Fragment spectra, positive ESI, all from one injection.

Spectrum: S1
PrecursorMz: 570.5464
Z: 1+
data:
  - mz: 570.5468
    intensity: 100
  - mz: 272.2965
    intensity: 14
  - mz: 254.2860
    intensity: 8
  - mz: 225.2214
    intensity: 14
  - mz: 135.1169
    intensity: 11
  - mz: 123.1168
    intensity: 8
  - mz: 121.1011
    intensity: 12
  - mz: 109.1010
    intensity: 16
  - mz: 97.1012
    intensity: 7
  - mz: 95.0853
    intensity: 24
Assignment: Best ion formula, uncertain: C35H72NO4+. A better scan would help confirm this. Retention 1361 s.
Peak assignments: 95.0853 C7H11+ | 97.1012 C7H13+ | 109.1010 C8H13+ | 121.1011 C9H13+ | 123.1168 C9H15+ | 135.1169 C10H15+ | 225.2214 C15H29O+ | 570.5468 C35H72NO4+ precursor

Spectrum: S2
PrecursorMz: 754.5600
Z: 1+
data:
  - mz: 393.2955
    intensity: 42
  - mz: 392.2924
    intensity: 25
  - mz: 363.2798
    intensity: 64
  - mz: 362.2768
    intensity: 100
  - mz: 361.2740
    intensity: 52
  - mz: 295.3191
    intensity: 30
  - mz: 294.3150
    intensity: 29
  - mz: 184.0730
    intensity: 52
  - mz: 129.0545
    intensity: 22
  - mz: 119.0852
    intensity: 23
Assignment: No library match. No confident formula. Small ions: 129.0545 C6H9O3+, 119.0852 C9H11+. Retention 1314 s.

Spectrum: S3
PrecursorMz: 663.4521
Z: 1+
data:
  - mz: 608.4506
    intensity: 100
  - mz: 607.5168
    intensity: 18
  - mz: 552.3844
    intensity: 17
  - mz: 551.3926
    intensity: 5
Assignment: Composition C42H64O4P+; not identified further. A better scan would help confirm this. Much of the strong signal is not assigned to this ion. Retention 1270 s.

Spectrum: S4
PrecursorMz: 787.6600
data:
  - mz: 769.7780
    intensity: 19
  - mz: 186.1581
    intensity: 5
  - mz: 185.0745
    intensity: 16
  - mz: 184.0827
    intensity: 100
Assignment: Best ion formula, uncertain: C45H90N2O6P+. What was isolated is the M+2 isotope of that ion. Retention 1336 s.

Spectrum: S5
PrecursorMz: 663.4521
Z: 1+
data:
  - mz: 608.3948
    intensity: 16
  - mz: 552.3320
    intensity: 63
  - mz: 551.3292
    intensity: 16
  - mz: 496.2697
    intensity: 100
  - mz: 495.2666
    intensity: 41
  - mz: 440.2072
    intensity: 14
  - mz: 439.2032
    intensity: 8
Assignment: Likely Tris(2,4-di-tert-butylphenyl)phosphate, CC(C)(C)c1ccc(OP(=O)(Oc2ccc(C(C)(C)C)cc2C(C)(C)C)Oc2ccc(C(C)(C)C)cc2C(C)(C)C)c(C(C)(C)C)c1 (C42H63O4P, [M+H]+). Retention 1270 s.

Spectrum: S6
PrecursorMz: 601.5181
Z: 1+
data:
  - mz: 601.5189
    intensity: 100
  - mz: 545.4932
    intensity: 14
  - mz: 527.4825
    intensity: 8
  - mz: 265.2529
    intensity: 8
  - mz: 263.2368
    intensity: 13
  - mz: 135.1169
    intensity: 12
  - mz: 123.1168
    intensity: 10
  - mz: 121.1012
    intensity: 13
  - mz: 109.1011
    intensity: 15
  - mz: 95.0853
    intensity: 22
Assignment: Best ion formula, uncertain: C39H69O4+. Retention 1350 s.
Peak assignments: 95.0853 C7H11+ | 109.1011 C8H13+ | 121.1012 C9H13+ | 123.1168 C9H15+ | 135.1169 C10H15+ | 263.2368 C18H31O+ | 265.2529 C18H33O+ | 527.4825 C36H63O2+ (C3H6O2 lost) | 545.4932 C36H65O3+ (C3H4O lost) | 601.5189 C39H69O4+ precursor

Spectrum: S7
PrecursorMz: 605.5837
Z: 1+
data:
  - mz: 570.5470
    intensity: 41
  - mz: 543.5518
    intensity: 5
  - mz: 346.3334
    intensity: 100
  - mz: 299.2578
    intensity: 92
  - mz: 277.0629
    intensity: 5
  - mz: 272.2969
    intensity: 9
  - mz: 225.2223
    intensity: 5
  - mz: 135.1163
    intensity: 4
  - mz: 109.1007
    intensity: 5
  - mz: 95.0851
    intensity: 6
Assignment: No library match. No confident formula. Losses from the precursor: H2O + NH3 to 570.5470. Small ions: 109.1007 C8H13+, 95.0851 C7H11+. Retention 1361 s.

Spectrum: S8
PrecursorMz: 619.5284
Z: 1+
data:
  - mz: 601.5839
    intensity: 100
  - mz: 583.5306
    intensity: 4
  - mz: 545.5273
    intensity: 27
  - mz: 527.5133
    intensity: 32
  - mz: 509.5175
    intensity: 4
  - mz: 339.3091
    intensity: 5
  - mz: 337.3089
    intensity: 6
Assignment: Reads as inorganic or metal-containing ion. Retention 1351 s.

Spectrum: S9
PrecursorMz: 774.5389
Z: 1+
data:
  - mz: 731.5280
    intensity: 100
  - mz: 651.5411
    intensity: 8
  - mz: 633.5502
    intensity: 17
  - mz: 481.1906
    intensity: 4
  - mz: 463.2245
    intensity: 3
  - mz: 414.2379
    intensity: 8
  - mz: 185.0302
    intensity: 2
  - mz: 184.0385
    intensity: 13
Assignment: Best ion formula, uncertain: C43H78NNaO7P+. A better scan would help confirm this. Retention 1316 s.

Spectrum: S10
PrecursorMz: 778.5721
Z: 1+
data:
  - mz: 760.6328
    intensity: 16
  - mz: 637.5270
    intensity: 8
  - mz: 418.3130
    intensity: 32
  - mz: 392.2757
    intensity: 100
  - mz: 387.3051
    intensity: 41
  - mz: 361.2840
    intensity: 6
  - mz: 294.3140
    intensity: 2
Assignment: Best ion formula, uncertain: C45H81NO7P+. Retention 1318 s.

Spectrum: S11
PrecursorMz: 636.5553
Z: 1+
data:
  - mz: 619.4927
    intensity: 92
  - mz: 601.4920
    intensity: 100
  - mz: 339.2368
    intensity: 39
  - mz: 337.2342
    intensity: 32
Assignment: Best ion formula, uncertain: C39H74NO5+. A better scan would help confirm this. Much of the strong signal is not assigned to this ion. Retention 1355 s.

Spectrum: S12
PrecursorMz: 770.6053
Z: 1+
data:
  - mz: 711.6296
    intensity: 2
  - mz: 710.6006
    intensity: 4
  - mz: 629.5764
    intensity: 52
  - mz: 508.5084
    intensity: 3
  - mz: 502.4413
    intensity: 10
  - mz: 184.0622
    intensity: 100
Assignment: Best ion formula, uncertain: C44H85NO7P+. Retention 1312 s.

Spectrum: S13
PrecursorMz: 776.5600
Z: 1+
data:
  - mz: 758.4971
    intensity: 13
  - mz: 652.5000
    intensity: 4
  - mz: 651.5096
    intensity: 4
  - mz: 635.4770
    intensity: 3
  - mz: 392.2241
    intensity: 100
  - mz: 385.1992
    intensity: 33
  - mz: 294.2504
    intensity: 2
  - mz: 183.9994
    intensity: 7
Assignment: Composition C45H79NO7P+; not identified further. A better scan would help confirm this. Retention 1291 s.

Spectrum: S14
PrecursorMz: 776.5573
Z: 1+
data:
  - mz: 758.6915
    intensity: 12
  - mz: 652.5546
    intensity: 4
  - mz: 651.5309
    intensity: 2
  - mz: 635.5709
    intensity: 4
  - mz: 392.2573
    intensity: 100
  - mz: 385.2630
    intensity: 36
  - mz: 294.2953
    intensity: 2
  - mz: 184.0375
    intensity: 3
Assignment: C45H79NO7P+; most likely C45H78NO7P as [M+H]+. No structure assigned. A better scan would help confirm this. Retention 1299 s.

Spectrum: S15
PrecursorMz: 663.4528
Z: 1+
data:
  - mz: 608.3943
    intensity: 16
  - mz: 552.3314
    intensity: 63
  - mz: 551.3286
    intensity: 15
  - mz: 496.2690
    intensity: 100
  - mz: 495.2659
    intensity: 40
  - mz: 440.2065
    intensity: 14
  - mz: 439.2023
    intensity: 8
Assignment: Likely Tris(2,4-di-tert-butylphenyl)phosphate, CC(C)(C)c1ccc(OP(=O)(Oc2ccc(C(C)(C)C)cc2C(C)(C)C)Oc2ccc(C(C)(C)C)cc2C(C)(C)C)c(C(C)(C)C)c1 (C42H63O4P, [M+H]+). Retention 1281 s.

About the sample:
MS platform: LTQ Velos ETD
Method: LC-MS/MS lipidomics positive mode
Run type: pooled QC
Study: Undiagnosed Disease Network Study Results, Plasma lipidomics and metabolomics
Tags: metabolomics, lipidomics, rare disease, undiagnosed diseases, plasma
